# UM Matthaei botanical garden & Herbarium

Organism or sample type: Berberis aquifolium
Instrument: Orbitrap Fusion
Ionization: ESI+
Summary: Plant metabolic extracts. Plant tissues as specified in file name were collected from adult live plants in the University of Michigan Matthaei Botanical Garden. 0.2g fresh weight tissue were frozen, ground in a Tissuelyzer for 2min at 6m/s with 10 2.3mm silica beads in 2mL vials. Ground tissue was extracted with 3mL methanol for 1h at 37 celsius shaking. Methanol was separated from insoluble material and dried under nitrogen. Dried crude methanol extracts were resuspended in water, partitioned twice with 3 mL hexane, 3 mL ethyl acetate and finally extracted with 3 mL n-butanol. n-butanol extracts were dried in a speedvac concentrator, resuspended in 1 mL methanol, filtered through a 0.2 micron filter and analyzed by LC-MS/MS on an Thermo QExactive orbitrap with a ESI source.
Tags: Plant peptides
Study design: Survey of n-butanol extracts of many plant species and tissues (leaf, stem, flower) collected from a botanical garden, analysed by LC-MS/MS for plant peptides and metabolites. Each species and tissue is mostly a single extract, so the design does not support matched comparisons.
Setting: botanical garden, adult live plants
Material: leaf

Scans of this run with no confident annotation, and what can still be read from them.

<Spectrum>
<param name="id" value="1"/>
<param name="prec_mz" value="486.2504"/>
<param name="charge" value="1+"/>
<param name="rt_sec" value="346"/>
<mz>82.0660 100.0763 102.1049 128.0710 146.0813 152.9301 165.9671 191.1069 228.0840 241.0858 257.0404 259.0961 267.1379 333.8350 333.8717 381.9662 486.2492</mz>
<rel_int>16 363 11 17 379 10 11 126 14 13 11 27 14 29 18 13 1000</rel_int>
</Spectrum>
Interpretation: Small ions: 146.0813 C6H12NO3+, 100.0763 C5H10NO+. Candidate ion formulas, none certain: C24H40NO7S+ 0.09.

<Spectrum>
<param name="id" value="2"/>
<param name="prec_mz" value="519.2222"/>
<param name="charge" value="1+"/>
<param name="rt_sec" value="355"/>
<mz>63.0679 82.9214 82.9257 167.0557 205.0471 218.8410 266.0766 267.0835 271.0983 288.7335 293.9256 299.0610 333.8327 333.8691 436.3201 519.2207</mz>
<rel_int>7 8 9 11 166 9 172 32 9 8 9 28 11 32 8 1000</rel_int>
<ann>"" "" "" "C5H11O6+" "C9H10NaO4+" "" "C11H15NaO6+•" "C11H16NaO6+" "C16H15O4+" "" "" "" "" "" "" "C25H36NaO10+ precursor"</ann>
</Spectrum>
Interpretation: Tentative composition C25H36NaO10+. A better scan would help confirm this. Confidence 0.75.

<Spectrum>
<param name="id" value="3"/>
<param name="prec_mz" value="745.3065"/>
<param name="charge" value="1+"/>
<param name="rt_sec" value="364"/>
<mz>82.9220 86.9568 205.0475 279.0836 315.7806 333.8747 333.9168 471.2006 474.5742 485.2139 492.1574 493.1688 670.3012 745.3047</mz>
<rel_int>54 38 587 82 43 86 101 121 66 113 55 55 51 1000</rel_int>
<ann>"" "" "C9H10NaO4+" "C12H16NaO6+" "" "" "" "" "" "C25H34NaO8+" "" "" "" "C36H50NaO15+ precursor"</ann>
</Spectrum>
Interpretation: Tentative composition C36H50NaO15+. A better scan would help confirm this. Confidence 0.61.

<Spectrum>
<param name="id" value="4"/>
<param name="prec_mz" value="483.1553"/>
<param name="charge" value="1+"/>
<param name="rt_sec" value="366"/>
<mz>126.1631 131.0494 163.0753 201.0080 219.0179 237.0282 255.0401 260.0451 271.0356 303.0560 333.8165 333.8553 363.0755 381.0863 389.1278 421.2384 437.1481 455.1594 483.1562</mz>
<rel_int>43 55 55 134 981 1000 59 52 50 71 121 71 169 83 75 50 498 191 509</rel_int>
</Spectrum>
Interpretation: Losses from the precursor: CO to 455.1594. Candidate ion formulas, none certain: C19H33O10P2+ 0.12.

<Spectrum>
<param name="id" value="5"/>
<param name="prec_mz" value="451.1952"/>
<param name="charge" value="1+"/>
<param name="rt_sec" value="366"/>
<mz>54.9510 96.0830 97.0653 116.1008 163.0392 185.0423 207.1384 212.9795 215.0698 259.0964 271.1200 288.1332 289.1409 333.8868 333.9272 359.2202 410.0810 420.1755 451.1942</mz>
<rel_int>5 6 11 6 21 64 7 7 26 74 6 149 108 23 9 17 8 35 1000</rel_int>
<ann>"" "" "C6H9O+" "" "C9H7O3+" "C6H10NaO5+" "C13H19O2+" "" "C13H11O3+" "" "" "C15H21NaO4+•" "C15H22NaO4+" "" "" "" "" "C20H29NaO8+•" "C21H32NaO9+ precursor"</ann>
</Spectrum>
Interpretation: [M+Na]+ of C21H32O9; a weak lead is CCCCOCC=Cc1cc(OC)c(OC2OC(CO)C(O)C(O)C2O)c(OC)c1 or something close to it. Class: Organooxygen compounds. A better scan would help confirm this. Confidence 0.57.
Possible structures for C21H32O9 [M+Na]+ (probability): 0.57 CCCCOCC=Cc1cc(OC)c(OC2OC(CO)C(O)C(O)C2O)c(OC)c1; 0.43 none of these

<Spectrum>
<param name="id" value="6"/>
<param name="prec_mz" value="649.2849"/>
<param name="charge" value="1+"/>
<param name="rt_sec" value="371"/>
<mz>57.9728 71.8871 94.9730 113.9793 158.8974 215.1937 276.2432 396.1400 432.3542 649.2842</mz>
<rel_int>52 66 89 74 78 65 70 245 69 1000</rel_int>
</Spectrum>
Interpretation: Tentative composition C31H46NaO13+. This ion alone may not settle the call.

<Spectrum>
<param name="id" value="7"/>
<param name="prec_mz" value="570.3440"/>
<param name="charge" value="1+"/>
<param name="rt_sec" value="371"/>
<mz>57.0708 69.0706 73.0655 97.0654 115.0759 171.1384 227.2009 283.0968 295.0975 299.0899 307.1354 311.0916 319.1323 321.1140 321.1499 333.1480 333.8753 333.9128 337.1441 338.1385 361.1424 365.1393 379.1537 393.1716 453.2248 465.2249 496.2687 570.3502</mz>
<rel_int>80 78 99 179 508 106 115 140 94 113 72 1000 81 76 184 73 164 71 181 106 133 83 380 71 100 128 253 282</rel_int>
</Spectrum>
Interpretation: Small ions: 171.1384 C10H19O2+, 115.0759 C6H11O2+, 97.0654 C6H9O+, 73.0655 C4H9O+, 69.0706 C5H9+, 57.0708 C4H9+.

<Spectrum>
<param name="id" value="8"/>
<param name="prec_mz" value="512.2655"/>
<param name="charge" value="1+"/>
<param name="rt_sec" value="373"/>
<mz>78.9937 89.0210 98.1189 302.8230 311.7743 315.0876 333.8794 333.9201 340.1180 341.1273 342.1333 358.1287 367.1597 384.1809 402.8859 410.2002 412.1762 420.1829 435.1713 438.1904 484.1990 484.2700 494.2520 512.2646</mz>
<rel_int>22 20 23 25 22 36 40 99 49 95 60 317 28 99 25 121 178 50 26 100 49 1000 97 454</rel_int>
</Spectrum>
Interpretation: Losses from the precursor: CO to 484.2700. Candidate ion formulas, none certain: C29H38NO7+ 0.88. If right, neutral C29H37NO7, [M+H]+. Under C29H38NO7+: fragments: 494.2520 C29H36NO6+, 484.2700 C28H38NO6+, 438.1904 C25H28NO6+, 412.1762 C23H26NO6+, 384.1809 C22H26NO5+, 358.1287 C19H20NO6+, 342.1333 C19H20NO5+, 340.1180 C19H18NO5+.

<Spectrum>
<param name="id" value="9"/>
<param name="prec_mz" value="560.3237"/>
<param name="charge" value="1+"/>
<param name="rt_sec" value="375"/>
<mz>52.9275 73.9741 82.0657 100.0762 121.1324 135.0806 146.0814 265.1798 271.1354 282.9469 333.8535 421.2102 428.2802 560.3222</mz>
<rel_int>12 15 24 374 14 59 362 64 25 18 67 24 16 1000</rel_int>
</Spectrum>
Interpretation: Small ions: 146.0814 C6H12NO3+, 135.0806 C9H11O+, 100.0762 C5H10NO+, 82.0657 C5H8N+. Candidate ion formulas, none certain: C31H46NO8+ 0.16; C28H50NO8S+ 0.15.

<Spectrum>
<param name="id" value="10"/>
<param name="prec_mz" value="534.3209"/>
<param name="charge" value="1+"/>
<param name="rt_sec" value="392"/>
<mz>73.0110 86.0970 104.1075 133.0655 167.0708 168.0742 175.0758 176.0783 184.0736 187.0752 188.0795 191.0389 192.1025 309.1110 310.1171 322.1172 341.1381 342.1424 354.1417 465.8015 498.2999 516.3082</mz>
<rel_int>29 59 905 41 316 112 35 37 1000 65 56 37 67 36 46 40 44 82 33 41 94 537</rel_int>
<ann>"" "C5H12N+" "C5H14NO+" "C9H9O+" "C9H11O3+" "" "" "" "C5H15NO4P+" "C12H11O2+" "" "" "C11H14NO2+" "" "" "" "C13H26O8P+" "" "" "" "C26H45NO6P+ (loss of 2 H2O)" "C26H47NO7P+ (loss of H2O)"</ann>
</Spectrum>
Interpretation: Likely the lipid PC 18:2 (C26H48NO8P, [M+H]+). Confidence 0.83.

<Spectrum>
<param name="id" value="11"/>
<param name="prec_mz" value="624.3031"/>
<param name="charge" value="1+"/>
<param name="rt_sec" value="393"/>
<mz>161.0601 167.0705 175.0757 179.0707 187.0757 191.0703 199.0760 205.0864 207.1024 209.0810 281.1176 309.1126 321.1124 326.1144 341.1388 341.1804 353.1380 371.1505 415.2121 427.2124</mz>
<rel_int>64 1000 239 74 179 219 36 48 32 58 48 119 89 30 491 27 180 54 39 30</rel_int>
<ann>"C10H9O2+" "C9H11O3+" "C11H11O2+" "C10H11O3+" "C12H11O2+" "C11H11O3+" "" "C12H13O3+" "" "C11H13O4+" "C18H17O3+" "C19H17O4+" "C20H17O4+" "" "C20H21O5+" "" "" "C21H23O6+" "" ""</ann>
</Spectrum>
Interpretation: Ion C31H46NO12+, likely [M+NH4]+ of C31H42O12; structure open. Confidence 0.89.
Possible structures for C31H42O12 [M+NH4]+ (probability): 0.12 CCCCOCC=Cc1cc(OC)c2c(c1)C(COC1OC(CO)C(O)C(O)C1O)C(c1cc(OC)c(O)c(OC)c1)O2 (in silico); 0.05 CCCCOCC=Cc1cc(OC)c2c(c1)C(CO)C(c1cc(OC)c(OC3OC(CO)C(O)C(O)C3O)c(OC)c1)O2 (in silico); 0.83 none of these

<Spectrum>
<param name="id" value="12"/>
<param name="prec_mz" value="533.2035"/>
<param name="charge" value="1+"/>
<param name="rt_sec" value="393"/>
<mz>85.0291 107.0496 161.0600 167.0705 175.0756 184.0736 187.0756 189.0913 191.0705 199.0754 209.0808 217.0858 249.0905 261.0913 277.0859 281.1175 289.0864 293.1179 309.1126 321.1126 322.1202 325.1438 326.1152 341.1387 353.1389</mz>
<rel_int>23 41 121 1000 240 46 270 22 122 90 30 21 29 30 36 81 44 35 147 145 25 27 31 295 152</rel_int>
<ann>"" "C7H7O+" "C10H9O2+" "C9H11O3+" "C11H11O2+" "" "C12H11O2+" "" "C11H11O3+" "C13H11O2+" "" "" "" "" "" "C18H17O3+" "C19H13O3+" "" "C19H17O4+" "C20H17O4+" "" "" "" "C20H21O5+" "C21H21O5+"</ann>
</Spectrum>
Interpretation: [M+H-H2O]+ of C27H34O12; a weak lead is COc1cc(C2Oc3c(OC)cc(C=CCO)cc3C2COC2OC(CO)C(O)C(O)C2O)cc(OC)c1O or something close to it. Class: 2-arylbenzofuran flavonoids. Confidence 0.51.

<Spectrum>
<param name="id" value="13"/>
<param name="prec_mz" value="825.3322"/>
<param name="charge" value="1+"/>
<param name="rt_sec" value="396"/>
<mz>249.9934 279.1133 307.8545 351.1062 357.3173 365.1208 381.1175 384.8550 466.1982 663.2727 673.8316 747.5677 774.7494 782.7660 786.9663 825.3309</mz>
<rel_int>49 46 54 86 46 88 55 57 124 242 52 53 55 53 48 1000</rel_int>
<ann>"" "" "" "" "" "" "" "" "" "C30H47O14S+" "" "" "" "" "" "C38H58NaO16S+ precursor"</ann>
</Spectrum>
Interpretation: Tentative composition C38H58NaO16S+. This ion alone may not settle the call. Confidence 0.74.

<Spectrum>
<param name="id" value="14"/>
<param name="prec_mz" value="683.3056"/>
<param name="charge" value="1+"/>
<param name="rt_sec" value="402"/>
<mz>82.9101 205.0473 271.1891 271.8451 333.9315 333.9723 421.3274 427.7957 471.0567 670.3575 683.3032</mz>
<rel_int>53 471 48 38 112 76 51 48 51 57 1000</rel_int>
<ann>"" "C9H10NaO4+" "C13H28NaO4+" "" "" "" "" "" "C20H16NaO12+" "" "C35H48NaO12+ precursor"</ann>
</Spectrum>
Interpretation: Tentative composition C35H48NaO12+. A better scan would help confirm this. Confidence 0.69.

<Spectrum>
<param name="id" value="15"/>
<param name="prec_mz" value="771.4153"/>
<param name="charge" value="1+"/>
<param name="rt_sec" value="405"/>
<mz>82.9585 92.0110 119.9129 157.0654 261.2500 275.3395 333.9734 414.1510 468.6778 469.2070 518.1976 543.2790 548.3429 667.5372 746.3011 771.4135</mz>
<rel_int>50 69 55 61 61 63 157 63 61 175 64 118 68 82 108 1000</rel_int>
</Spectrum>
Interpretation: Tentative composition C37H64NaO15+. A better scan would help confirm this.

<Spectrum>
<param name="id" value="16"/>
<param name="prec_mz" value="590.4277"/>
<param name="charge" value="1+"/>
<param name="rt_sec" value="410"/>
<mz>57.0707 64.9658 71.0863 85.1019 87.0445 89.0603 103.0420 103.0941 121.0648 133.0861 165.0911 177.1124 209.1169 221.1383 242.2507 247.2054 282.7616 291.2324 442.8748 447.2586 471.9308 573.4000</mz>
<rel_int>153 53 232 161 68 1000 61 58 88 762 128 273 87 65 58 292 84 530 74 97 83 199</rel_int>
<ann>"C4H9+" "" "C5H11+" "C6H13+" "C4H7O2+" "" "" "" "C8H9O+" "" "C10H13O2+" "" "C12H17O3+" "" "" "C17H27O+" "" "C19H31O2+" "" "C22H39O9+" "" "C31H57O9+ (loss of NH3)"</ann>
</Spectrum>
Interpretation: [M+NH4]+ of C31H56O9; a weak lead is CCCCCCCCCc1ccc(OCCOCCOCCOCCOCCOCCOCCOCCO)cc1 or something close to it. Class: Phenol ethers. Confidence 0.52.
Possible structures for C31H56O9 [M+NH4]+ (probability): 0.42 CCCCCCCCCc1ccc(OCCOCCOCCOCCOCCOCCOCCOCCO)cc1; 0.07 CCCCCCC(C)(C)c1ccc(OCCOCCOCCOCCOCCOCCOCCOCCO)cc1; 0.03 CCC(C)CCC(CC)c1ccc(OCCOCCOCCOCCOCCOCCOCCOCCO)cc1; 0.48 none of these

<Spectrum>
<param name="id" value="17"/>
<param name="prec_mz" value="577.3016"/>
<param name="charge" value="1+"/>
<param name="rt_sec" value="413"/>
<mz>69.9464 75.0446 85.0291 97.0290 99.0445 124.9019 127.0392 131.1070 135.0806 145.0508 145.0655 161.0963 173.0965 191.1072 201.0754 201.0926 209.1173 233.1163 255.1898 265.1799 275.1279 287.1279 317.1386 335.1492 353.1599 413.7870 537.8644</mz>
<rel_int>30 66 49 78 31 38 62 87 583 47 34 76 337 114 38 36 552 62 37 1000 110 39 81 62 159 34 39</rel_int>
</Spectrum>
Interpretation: Candidate ion formulas, none certain: C31H45O10+ 0.79. If right, neutral C31H44O10, [M+H]+. Under C31H45O10+: main product ions: 353.1599 C18H25O7+, 335.1492 C18H23O6+, 317.1386 C18H21O5+, 275.1279 C16H19O4+, 265.1799 C16H25O3+, 209.1173 C12H17O3+, 191.1072 C12H15O2+, 173.0965 C12H13O+, 161.0963 C11H13O+, 145.0508 C6H9O4+, 135.0806 C9H11O+, 131.1070 C7H15O2+, 127.0392 C6H7O3+, 97.0290 C5H5O2+, 85.0291 C4H5O2+, 75.0446 C3H7O2+.

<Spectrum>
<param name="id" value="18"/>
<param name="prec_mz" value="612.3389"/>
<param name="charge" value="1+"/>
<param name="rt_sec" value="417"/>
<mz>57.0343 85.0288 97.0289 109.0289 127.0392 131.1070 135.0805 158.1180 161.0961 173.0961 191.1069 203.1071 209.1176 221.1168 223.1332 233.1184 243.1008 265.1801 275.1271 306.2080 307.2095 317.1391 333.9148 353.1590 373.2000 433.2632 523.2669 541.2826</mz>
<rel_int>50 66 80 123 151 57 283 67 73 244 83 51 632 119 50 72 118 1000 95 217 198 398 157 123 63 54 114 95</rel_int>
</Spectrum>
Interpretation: Candidate ion formulas, none certain: C31H50NO11+ 0.51. Under C31H50NO11+: peaks explained: 541.2826 C31H41O8+, 373.2000 C22H29O5+, 353.1590 C18H25O7+, 317.1391 C18H21O5+, 306.2080 C18H28NO3+, 275.1271 C16H19O4+, 265.1801 C16H25O3+, 243.1008 C15H15O3+, 233.1184 C14H17O3+, 223.1332 C13H19O3+, 221.1168 C13H17O3+, 209.1176 C12H17O3+, 203.1071 C13H15O2+, 191.1069 C12H15O2+, 173.0961 C12H13O+, 161.0961 C11H13O+, 158.1180 C8H16NO2+, 135.0805 C9H11O+, 131.1070 C7H15O2+, 127.0392 C6H7O3+, 109.0289 C6H5O2+, 97.0289 C5H5O2+, 85.0288 C4H5O2+, 57.0343 C3H5O+.

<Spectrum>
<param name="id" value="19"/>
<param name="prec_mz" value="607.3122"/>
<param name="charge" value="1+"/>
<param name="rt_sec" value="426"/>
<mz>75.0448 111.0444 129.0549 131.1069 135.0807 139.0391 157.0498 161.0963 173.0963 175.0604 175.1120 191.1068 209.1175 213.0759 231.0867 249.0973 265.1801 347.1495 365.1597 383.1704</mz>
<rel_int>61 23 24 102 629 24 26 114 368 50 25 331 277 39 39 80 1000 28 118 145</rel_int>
<ann>"C3H7O2+" "" "" "C7H15O2+" "C9H11O+" "" "" "C11H13O+" "C12H13O+" "C7H11O5+" "" "C12H15O2+" "C12H17O3+" "" "" "C10H17O7+" "C16H25O3+" "" "C19H25O7+" "C19H27O8+"</ann>
</Spectrum>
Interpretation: Ion C32H47O11+, likely [M+H]+ of C32H46O11; structure open. Class: Benzene and substituted derivatives. Confidence 0.73.
